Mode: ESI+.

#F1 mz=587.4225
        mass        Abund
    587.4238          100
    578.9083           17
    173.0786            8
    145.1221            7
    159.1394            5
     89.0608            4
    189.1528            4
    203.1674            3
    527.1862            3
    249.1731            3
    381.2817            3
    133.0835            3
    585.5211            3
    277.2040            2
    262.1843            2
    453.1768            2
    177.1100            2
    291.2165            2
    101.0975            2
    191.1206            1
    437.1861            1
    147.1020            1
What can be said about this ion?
By mass alone: 159.1394 C9H19O2+, 89.0608 C4H9O2+. No confident formula. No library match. RT 0.9 min.

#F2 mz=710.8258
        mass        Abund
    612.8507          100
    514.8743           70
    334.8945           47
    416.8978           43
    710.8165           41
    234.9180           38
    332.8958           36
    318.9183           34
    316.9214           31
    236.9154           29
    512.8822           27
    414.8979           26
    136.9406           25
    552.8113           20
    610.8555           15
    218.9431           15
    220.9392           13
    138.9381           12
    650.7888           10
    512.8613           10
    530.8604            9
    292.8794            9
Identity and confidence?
Reads as salt cluster ion (C9H13O20PNa7K2+). RT 0.4 min.

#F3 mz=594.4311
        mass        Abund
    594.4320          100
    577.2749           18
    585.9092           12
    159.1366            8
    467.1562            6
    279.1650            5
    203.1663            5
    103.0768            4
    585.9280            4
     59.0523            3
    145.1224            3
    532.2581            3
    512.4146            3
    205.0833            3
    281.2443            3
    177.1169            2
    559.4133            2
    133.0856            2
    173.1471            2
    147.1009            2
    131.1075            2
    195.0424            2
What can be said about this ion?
By mass alone: 131.1075 C7H15O2+. No confident formula. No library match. RT 1.1 min.

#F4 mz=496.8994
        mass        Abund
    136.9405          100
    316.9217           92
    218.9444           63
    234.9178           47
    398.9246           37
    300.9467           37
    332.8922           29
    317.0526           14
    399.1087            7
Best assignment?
Likely inorganic or metal-containing ion. RT 0.5 min.

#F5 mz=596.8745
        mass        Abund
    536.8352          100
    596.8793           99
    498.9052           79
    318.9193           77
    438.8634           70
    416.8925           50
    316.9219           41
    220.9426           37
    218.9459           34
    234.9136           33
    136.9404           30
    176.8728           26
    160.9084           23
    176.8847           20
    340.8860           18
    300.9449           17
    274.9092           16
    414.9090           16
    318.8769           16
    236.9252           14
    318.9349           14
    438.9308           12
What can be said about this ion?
Likely inorganic or metal-containing ion. This scan alone may not settle the call. RT 0.5 min.

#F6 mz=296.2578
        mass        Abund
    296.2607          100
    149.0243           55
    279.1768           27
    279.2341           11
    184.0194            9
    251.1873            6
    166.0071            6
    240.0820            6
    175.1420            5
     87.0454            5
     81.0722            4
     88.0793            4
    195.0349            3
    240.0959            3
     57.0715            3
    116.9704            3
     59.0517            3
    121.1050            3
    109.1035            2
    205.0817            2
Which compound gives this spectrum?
Mass differences fit NH3 to 279.2341. By mass alone: 87.0454 C4H7O2+. No confident formula. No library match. RT 1.5 min.

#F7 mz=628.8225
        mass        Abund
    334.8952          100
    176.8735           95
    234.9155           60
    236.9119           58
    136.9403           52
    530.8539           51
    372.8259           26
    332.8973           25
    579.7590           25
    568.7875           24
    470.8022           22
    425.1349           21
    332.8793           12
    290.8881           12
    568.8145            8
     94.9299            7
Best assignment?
Likely inorganic or metal-containing ion. RT 0.5 min.

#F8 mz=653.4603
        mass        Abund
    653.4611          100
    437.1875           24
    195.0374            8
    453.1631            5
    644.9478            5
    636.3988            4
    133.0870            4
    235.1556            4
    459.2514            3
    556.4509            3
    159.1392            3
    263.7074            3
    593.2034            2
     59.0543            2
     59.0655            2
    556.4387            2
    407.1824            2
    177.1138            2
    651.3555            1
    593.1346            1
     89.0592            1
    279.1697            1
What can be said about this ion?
By mass alone: 159.1392 C9H19O2+, 133.0870 C6H13O3+, 89.0592 C4H9O2+. No confident formula. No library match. RT 0.9 min.

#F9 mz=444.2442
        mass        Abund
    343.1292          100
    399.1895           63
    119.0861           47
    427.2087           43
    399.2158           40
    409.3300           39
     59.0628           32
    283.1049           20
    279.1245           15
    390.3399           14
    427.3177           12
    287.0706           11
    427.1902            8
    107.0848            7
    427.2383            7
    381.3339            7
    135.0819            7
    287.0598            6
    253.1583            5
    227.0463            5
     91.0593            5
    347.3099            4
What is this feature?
Mass differences fit C2H7N to 399.1895. By mass alone: 135.0819 C9H11O+, 119.0861 C9H11+. No confident formula. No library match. RT 1.0 min.

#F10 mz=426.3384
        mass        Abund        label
    426.3419          100 C21H48NO7+ (precursor)
    409.3158           72 C21H45O7+ loss of NH3
    283.1744           24  C12H27O7+
    133.0847           10
    177.1133            6   C8H17O4+
     59.0522            5
    409.2756            5
     89.0621            4
    101.0584            4
    390.3300            4
    173.1527            4  C10H21O2+
    159.1373            4   C9H19O2+
    217.1716            4
    115.1132            4
    230.2548            3
What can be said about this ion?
Likely formula C21H44O7 ([M+NH4]+, ion C21H48NO7+). Class: Organooxygen compounds. RT 0.9 min.
Chance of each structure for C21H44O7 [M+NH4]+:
  CCCCCCCCCOCCOCCOCCOCCOCCOCCO (0.45)
  none of these (0.55)

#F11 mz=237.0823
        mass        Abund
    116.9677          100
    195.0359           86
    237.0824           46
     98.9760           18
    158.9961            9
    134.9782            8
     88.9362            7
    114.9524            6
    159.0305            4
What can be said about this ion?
Reads as calcium adduct ion (CaC8H21O3S+). RT 0.2 min.

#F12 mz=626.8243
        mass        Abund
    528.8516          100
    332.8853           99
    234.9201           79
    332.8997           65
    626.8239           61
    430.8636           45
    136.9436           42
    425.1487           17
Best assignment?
Likely inorganic or metal-containing ion. RT 0.5 min.

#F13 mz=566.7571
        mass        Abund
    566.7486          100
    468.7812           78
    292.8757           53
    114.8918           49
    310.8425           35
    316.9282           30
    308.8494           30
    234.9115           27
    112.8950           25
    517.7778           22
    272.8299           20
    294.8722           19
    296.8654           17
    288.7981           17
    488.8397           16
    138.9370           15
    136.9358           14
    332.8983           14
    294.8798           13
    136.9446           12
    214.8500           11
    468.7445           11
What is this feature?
Mass differences fit H3PO4 to 468.7812. No confident formula. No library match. RT 0.4 min.

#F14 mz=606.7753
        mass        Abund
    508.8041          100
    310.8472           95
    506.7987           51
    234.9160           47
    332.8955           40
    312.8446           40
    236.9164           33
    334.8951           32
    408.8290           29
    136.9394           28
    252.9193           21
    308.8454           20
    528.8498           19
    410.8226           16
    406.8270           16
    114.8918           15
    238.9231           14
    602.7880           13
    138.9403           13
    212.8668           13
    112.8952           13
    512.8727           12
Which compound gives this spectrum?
Likely inorganic or metal-containing ion. RT 0.4 min.

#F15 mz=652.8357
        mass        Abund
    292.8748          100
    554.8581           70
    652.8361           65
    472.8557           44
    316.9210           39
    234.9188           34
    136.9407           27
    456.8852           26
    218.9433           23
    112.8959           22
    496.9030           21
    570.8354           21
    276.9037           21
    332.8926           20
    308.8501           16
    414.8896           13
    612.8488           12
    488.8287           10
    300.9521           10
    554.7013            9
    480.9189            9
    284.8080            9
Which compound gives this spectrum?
Likely inorganic or metal-containing ion. RT 0.4 min.

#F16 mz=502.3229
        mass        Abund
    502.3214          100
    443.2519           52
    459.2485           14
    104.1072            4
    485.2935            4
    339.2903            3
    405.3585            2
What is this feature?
Mass differences fit C3H9N to 443.2519. By mass alone: 104.1072 C5H14NO+. No confident formula. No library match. RT 2.0 min.

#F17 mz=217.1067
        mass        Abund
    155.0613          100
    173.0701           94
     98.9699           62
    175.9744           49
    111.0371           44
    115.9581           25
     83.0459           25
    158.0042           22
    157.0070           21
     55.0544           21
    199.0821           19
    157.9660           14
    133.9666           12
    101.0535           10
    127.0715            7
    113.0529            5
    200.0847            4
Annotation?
Best ion formula, uncertain: C10H17O5+. This scan alone may not settle the call. RT 0.1 min.

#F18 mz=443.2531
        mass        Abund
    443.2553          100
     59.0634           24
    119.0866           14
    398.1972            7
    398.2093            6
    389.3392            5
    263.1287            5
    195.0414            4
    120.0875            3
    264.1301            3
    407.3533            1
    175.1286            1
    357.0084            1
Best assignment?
Mass differences fit C2H7N to 398.1972. By mass alone: 119.0866 C9H11+. No confident formula. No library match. RT 1.0 min.

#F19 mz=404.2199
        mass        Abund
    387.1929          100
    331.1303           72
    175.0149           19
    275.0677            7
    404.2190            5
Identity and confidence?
Likely metal adduct ion. RT 0.8 min.

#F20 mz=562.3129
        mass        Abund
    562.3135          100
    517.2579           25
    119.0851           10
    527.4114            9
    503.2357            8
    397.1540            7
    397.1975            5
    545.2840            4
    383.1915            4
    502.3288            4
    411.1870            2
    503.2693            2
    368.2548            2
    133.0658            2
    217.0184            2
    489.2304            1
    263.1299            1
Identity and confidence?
Mass differences fit C2H7N to 517.2579. By mass alone: 119.0851 C9H11+. No confident formula. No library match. RT 2.0 min.

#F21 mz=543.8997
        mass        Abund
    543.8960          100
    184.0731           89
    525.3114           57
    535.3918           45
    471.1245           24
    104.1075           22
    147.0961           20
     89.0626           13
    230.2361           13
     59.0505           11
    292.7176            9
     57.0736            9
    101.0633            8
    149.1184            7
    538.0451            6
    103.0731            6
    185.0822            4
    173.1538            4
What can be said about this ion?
By mass alone: 149.1184 C7H17O3+, 104.1075 C5H14NO+. No confident formula. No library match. RT 1.1 min.

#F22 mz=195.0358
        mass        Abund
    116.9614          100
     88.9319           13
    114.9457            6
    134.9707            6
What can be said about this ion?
Likely inorganic or metal-containing ion. RT 0.2 min.

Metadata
Source: Homo sapiens
Material: serum
Method: positive mode
Clinical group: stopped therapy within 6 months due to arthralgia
Treatment: before aromatase inhibitor therapy
Time: baseline
Dataset: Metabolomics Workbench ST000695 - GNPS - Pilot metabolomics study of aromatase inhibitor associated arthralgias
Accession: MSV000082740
